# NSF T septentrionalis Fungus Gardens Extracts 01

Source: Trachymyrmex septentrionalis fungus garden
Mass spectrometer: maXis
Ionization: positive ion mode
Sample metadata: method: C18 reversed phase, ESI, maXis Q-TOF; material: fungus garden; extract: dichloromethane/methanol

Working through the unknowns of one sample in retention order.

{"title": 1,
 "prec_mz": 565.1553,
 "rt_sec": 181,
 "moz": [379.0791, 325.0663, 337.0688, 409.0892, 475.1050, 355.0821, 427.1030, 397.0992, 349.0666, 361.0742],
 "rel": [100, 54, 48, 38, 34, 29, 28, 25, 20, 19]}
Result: Main product ions: 427.1030 C22H19O9+, 355.0821 C19H15O7+, 337.0688 C19H13O6+. The ion is C26H29O14+.

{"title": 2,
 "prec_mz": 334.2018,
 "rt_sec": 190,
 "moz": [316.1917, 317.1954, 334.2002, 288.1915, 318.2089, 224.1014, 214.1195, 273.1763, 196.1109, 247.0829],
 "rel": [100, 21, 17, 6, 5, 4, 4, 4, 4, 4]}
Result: Neutral losses: H2O to 316.1917. Ion C19H28NO4+, likely [M+H]+ of C19H27NO4; structure open.
Structure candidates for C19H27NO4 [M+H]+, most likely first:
  Drotebanol, COc1ccc2c(c1OC)C13CCN(C)C(C2)C1(O)CCC(O)C3: 50%
  Methiosetin, CC(O)C1C(=O)C(=C(O)C2C(C)C=CC3CCCCC32)C(=O)N1C: 11%
  not listed: 39%

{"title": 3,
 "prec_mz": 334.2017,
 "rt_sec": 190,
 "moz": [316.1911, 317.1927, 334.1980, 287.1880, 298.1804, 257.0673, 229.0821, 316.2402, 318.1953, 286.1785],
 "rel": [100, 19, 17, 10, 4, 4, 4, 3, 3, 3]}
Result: Neutral losses: H2O to 316.1911. Ion C19H28NO4+, likely [M+H]+ of C19H27NO4; structure open.
Structure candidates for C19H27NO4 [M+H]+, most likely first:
  Drotebanol, COc1ccc2c(c1OC)C13CCN(C)C(C2)C1(O)CCC(O)C3: 50%
  COc1cc2c(cc1OC)C1CC(=O)C(CC(C)(C)O)CN1CC2: 4%
  not listed: 46%

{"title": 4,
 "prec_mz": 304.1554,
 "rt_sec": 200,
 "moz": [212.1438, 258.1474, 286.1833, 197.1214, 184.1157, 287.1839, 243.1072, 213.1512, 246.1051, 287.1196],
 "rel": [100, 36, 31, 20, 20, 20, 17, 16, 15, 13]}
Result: Best ion formula, uncertain: C17H22NO4+. This scan alone may not settle the call.

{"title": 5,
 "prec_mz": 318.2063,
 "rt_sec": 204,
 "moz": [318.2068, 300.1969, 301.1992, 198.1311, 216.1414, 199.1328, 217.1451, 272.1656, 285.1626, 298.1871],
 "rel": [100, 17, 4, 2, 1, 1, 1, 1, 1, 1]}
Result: Neutral losses: H2O to 300.1969. The ion is C19H28NO3+. This scan alone may not settle the call.

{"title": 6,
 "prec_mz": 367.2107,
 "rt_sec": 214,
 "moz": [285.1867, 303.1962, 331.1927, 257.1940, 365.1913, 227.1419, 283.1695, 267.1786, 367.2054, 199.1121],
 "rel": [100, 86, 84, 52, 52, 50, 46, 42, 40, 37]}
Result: Fragment formulas: 303.1962 C19H27O3+, 283.1695 C19H23O2+, 199.1121 C14H15O+. Ion C20H31O6+, likely [M+H]+ of C20H30O6; structure open.

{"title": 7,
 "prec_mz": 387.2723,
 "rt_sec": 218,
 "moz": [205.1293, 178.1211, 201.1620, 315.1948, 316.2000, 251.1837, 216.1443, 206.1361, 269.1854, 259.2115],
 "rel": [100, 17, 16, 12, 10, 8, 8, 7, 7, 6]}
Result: The ion is C20H36N4NaO2+. This scan alone may not settle the call.

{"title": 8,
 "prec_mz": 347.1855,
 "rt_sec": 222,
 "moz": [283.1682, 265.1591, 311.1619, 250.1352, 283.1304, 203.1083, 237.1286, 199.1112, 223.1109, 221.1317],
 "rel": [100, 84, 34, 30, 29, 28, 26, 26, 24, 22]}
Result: Peaks explained: 283.1682 C19H23O2+, 265.1591 C19H21O+, 199.1112 C14H15O+. Ion C20H27O5+, likely [M+H]+ of C20H26O5; structure open. Likely class: Prenol lipids.

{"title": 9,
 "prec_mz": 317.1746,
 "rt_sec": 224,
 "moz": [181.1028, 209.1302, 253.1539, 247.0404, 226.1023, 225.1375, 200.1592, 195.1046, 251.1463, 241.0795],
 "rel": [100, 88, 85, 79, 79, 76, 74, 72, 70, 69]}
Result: Best ion formula, uncertain: C19H25O4+. Much of the strong signal is not assigned to this ion.

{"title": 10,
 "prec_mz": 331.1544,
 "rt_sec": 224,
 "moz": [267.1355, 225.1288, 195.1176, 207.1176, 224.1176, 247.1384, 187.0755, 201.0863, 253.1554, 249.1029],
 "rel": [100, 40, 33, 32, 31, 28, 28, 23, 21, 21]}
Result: Best ion formula, uncertain: C19H23O5+.

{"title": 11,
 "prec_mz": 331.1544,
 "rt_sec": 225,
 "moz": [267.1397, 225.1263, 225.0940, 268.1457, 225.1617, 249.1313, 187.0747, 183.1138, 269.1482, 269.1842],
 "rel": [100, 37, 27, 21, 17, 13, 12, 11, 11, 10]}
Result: Main product ions: 225.1263 C16H17O+, 187.0747 C12H11O2+. Best ion formula, uncertain: C19H23O5+.

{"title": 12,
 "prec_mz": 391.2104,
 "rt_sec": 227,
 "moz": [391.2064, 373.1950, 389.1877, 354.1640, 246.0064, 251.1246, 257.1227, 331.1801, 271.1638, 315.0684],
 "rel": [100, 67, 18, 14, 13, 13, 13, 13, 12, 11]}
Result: No confident formula. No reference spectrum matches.

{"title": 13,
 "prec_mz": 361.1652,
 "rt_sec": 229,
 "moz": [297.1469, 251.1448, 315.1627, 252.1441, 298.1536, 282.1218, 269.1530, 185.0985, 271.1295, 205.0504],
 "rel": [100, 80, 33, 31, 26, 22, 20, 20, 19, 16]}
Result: The ion is C20H25O6+. This scan alone may not settle the call.

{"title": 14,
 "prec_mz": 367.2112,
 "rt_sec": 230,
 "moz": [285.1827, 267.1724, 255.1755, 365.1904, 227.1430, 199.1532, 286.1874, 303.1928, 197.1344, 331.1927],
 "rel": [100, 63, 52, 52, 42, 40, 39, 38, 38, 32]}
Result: Best ion formula, uncertain: C20H31O6+. Much of the strong signal is not assigned to this ion.

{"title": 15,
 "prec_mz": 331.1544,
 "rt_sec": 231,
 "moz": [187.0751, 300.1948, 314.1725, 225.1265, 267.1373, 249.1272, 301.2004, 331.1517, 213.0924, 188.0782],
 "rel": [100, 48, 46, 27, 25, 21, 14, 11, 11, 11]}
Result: Neutral losses: CH2O2 + H2O to 267.1373. Assigned ions: 267.1373 C18H19O2+, 225.1265 C16H17O+, 187.0751 C12H11O2+. Best ion formula, uncertain: C19H23O5+.

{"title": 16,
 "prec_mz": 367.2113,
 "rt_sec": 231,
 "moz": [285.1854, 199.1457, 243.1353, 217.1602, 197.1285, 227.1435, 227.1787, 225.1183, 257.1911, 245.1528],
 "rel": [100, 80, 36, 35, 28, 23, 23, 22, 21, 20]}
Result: Fragment formulas: 285.1854 C19H25O2+, 245.1528 C16H21O2+, 227.1787 C17H23+. Ion C20H31O6+, likely [M+H]+ of C20H30O6; structure open. Much of the strong signal is not assigned to this ion.

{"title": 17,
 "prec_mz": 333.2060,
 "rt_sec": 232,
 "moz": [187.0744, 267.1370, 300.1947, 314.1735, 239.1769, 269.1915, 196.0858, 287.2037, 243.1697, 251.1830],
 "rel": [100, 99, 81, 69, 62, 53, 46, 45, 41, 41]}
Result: Fragment formulas: 267.1370 C18H19O2+, 187.0744 C12H11O2+. Ion C20H29O4+, likely [M+H]+ of C20H28O4; structure open.

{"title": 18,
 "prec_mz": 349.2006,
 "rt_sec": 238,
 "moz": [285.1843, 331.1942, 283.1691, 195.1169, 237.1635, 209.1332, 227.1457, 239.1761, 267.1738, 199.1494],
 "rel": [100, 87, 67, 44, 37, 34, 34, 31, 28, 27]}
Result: Neutral losses: CH2O2 + H2O to 285.1843. Main product ions: 285.1843 C19H25O2+, 283.1691 C19H23O2+, 267.1738 C19H23O+, 237.1635 C18H21+. Ion C20H29O5+, likely [M+H]+ of C20H28O5; structure open.

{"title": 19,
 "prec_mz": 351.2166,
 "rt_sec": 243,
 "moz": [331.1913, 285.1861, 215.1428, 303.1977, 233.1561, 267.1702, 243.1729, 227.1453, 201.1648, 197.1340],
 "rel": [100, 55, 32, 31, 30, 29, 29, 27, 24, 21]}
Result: Ion C20H31O5+, likely [M+H]+ of C20H30O5; structure open.

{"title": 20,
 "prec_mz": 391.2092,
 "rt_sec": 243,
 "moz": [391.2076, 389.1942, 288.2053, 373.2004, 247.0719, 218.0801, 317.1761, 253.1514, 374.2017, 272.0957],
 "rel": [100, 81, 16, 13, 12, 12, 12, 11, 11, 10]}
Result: Ion C20H32NaO6+, likely [M+Na]+ of C20H32O6; structure open.

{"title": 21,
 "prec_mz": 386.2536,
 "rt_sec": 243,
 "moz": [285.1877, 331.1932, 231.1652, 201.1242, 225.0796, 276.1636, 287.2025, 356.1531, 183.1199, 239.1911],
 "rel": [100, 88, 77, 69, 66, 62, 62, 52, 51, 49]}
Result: Best ion formula, uncertain: C20H36NO6+. Much of the strong signal is not assigned to this ion.

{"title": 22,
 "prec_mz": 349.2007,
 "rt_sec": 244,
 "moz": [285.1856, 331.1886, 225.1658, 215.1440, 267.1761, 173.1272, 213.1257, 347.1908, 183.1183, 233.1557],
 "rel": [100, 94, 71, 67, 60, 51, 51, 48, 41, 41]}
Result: Neutral losses: CH2O2 + H2O to 285.1856. Fragments: 331.1886 C20H27O4+, 285.1856 C19H25O2+. Ion C20H29O5+, likely [M+H]+ of C20H28O5; structure open.

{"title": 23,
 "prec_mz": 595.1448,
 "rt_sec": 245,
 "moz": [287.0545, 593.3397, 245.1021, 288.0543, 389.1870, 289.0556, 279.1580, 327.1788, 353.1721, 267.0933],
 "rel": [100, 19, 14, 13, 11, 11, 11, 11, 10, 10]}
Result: Fragments: 289.0556 C11H13O9+, 287.0545 C15H11O6+, 245.1021 C11H17O6+. Best ion formula, uncertain: C30H27O13+. Likely class: Flavonoids.

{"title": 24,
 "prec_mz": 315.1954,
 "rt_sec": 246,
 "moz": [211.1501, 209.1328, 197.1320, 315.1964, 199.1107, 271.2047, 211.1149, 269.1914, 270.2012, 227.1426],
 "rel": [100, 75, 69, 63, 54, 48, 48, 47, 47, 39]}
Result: Neutral losses: CO2 to 271.2047. Fragments: 209.1328 C16H17+, 199.1107 C14H15O+, 197.1320 C15H17+. Ion C20H27O3+, likely [M+H]+ of C20H26O3; structure open.

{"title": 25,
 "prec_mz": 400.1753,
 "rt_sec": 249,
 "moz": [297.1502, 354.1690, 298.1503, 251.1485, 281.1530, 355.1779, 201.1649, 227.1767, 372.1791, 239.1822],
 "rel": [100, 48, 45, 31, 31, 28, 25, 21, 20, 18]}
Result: Neutral losses: CO to 372.1791, CH2O2 to 354.1690. Fragments: 372.1791 C21H26NO5+, 354.1690 C21H24NO4+, 281.1530 C19H21O2+. Best ion formula, uncertain: C22H26NO6+.

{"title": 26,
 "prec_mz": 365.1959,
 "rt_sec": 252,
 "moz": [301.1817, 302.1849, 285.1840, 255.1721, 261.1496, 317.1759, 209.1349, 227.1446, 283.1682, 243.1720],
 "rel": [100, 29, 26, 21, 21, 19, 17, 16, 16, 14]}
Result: Fragment formulas: 317.1759 C19H25O4+, 285.1840 C19H25O2+, 283.1682 C19H23O2+, 261.1496 C16H21O3+. Ion C20H29O6+, likely [M+H]+ of C20H28O6; structure open.

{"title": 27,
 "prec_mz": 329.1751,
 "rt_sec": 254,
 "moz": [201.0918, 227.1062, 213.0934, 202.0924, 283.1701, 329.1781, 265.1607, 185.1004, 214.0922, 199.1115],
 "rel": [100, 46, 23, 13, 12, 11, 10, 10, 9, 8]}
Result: Neutral losses: CH2O2 to 283.1701. The ion is C20H25O4+. This scan alone may not settle the call.

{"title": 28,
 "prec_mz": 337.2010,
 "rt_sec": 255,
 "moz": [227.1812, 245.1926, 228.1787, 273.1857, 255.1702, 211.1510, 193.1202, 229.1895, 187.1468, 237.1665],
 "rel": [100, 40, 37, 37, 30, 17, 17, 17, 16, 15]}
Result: Neutral losses: CH2O2 + H2O to 273.1857. Best ion formula, uncertain: C19H29O5+. Much of the strong signal is not assigned to this ion.

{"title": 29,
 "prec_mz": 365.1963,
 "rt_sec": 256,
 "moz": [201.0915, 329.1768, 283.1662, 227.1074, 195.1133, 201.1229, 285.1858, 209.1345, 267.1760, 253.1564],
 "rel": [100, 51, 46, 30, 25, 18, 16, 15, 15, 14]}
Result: Main product ions: 285.1858 C19H25O2+, 201.0915 C13H13O2+. Best ion formula, uncertain: C20H29O6+.

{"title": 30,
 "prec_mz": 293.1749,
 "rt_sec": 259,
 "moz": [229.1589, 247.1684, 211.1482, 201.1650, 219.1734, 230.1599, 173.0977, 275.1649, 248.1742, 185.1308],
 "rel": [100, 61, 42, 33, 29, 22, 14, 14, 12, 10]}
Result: Neutral losses: H2O to 275.1649, CH2O2 to 247.1684, CH2O2 + H2O to 229.1589. Fragment formulas: 247.1684 C16H23O2+, 229.1589 C16H21O+. Ion C17H25O4+, likely [M+H]+ of C17H24O4; structure open.
